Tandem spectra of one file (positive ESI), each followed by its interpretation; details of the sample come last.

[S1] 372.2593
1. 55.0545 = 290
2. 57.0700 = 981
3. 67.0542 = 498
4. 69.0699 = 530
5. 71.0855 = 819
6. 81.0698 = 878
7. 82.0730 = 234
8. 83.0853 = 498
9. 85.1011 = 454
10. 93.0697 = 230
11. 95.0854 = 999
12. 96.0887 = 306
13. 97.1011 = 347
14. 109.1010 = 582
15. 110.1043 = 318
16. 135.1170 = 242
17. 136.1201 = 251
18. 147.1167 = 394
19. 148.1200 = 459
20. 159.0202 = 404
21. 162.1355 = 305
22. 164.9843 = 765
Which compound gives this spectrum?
Fragments with one fitting formula: 147.1167 C11H15+, 135.1170 C10H15+, 109.1010 C8H13+, 97.1011 C7H13+, 95.0854 C7H11+, 93.0697 C7H9+, 85.1011 C6H13+, 83.0853 C6H11+, 81.0698 C6H9+, 71.0855 C5H11+, 69.0699 C5H9+, 67.0542 C5H7+, 57.0700 C4H9+, 55.0545 C4H7+. No confident formula. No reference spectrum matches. RT 2.0 min.

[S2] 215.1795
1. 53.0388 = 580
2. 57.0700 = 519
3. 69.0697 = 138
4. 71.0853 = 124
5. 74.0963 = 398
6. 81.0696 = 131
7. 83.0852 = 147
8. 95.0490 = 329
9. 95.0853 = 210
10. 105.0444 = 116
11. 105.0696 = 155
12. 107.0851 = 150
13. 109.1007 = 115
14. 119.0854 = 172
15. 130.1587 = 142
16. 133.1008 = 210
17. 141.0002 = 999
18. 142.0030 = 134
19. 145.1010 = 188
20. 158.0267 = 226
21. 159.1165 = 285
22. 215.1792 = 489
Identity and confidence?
Tentative composition C16H23+. RT 2.1 min.
Peaks: 53.0388 = C4H5+; 57.0700 = C4H9+; 69.0697 = C5H9+; 71.0853 = C5H11+; 81.0696 = C6H9+; 83.0852 = C6H11+; 95.0853 = C7H11+; 105.0696 = C8H9+; 107.0851 = C8H11+; 109.1007 = C8H13+; 119.0854 = C9H11+ (loss of C7H12); 133.1008 = C10H13+ (loss of C6H10); 145.1010 = C11H13+ (loss of C5H10); 159.1165 = C12H15+ (loss of C4H8); 215.1792 = C16H23+ (precursor)

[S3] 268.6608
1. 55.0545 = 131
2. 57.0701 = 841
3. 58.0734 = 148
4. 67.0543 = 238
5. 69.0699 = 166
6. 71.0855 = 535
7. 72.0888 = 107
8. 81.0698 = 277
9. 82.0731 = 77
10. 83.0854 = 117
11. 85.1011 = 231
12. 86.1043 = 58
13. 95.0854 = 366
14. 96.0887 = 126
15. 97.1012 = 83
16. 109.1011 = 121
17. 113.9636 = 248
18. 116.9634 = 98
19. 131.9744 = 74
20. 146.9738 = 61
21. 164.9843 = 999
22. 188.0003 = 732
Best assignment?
Fragments with one fitting formula: 67.0543 C5H7+, 57.0701 C4H9+, 55.0545 C4H7+. No confident formula. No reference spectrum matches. RT 2.3 min.

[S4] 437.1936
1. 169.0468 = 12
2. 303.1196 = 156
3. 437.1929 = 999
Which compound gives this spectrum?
[M+Na]+ of C24H30O6; a weak lead is Dimethyldibenzylidene sorbitol, Cc1ccc(C2OC3COC(c4ccc(C)c(C)c4)OC3C(C(O)CO)O2)cc1C or something close to it. A better scan would help confirm this. RT 2.4 min.
Peaks: 169.0468 = C6H10NaO4+; 303.1196 = C15H20NaO5+; 437.1929 = C24H30NaO6+ (precursor)
Chance of each structure for C24H30O6 [M+Na]+: Dimethyldibenzylidene sorbitol, Cc1ccc(C2OC3COC(c4ccc(C)c(C)c4)OC3C(C(O)CO)O2)cc1C: 0.32; CCc1ccc(C2OC3COC(c4ccc(CC)cc4)OC3C(C(O)CO)O2)cc1: 0.12; Cc1ccc(C2OC3COC(c4ccc(C)cc4C)OC3C(C(O)CO)O2)c(C)c1: 0.03; none of these: 0.53

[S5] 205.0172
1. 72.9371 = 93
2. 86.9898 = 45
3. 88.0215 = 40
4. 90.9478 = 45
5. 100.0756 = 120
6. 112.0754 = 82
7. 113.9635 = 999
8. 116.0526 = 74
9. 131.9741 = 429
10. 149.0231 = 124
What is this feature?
Likely inorganic or metal-containing ion. RT 3.2 min.

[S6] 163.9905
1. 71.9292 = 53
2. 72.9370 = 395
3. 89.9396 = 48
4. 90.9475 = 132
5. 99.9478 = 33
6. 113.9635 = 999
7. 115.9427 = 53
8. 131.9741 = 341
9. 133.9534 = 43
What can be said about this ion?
Likely inorganic or metal-containing ion. RT 3.2 min.

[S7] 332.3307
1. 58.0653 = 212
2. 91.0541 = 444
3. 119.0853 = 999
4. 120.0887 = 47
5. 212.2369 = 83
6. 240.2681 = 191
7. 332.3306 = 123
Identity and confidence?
Tentative composition C23H42N+. RT 3.3 min.
Peaks: 58.0653 = C3H8N+; 91.0541 = C7H7+; 119.0853 = C9H11+; 212.2369 = C14H30N+; 240.2681 = C16H34N+ (loss of C7H8); 332.3306 = C23H42N+ (precursor)
Chance of each structure for C23H42N [M]+: dodecyl-[(4-ethylphenyl)methyl]-dimethylazanium, CCCCCCCCCCCC[N+](C)(C)Cc1ccc(CC)cc1: 0.27; Benzyl-dimethyl-tetradecylammonium, CCCCCCCCCCCCCC[N+](C)(C)Cc1ccccc1: 0.08; dodecyl-dimethyl-(1-phenylpropan-2-yl)azanium, CCCCCCCCCCCC[N+](C)(C)C(C)Cc1ccccc1: 0.06; none of these: 0.59

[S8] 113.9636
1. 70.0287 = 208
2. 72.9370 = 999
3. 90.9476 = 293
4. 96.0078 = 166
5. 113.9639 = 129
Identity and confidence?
Likely iron adduct ion: FeC2H4NO+. RT 4.4 min.

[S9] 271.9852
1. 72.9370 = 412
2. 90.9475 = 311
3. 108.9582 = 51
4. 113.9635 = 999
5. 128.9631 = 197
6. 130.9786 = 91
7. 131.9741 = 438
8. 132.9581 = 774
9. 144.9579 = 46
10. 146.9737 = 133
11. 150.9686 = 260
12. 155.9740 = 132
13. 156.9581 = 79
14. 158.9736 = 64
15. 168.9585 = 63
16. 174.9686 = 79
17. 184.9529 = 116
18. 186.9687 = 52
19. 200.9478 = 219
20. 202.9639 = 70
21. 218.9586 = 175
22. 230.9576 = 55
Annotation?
Likely inorganic or metal-containing ion. RT 5.2 min.

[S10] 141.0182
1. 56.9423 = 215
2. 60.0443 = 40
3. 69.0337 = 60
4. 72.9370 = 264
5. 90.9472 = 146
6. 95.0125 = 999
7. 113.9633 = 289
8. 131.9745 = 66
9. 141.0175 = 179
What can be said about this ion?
Tentatively 2-(furan-2-yl)-2-oxoacetic acid, O=C(O)C(=O)c1ccco1 (C6H4O4, [M+H]+). Likely class: Furans. RT 5.4 min.
Peaks: 69.0337 = C4H5O+ (loss of C2O3); 95.0125 = C5H3O2+ (loss of CH2O2); 141.0175 = C6H5O4+ (precursor)
Chance of each structure for C6H4O4 [M+H]+: 2-(furan-2-yl)-2-oxoacetic acid, O=C(O)C(=O)c1ccco1: 0.52; 2,5-dioxohex-3-ynoic acid, CC(=O)C#CC(=O)C(=O)O: 0.07; none of these: 0.41

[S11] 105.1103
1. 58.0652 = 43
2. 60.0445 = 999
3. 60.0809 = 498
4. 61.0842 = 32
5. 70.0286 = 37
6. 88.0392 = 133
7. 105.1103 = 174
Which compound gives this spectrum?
Tentative composition C5H14NO+. What was isolated is the M+1 isotope of that ion. RT 11.3 min.

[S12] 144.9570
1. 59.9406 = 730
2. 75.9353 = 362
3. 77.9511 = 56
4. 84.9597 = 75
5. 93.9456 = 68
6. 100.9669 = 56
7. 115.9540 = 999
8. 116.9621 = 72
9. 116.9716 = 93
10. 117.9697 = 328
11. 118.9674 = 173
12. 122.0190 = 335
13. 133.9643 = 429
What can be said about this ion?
Likely inorganic or metal-containing ion. RT 27.3 min.

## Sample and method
Organism: Mus musculus
Preparation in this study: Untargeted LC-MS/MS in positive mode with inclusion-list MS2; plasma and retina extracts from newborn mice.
Material: retina
Method: positive mode LC-MS/MS
Study: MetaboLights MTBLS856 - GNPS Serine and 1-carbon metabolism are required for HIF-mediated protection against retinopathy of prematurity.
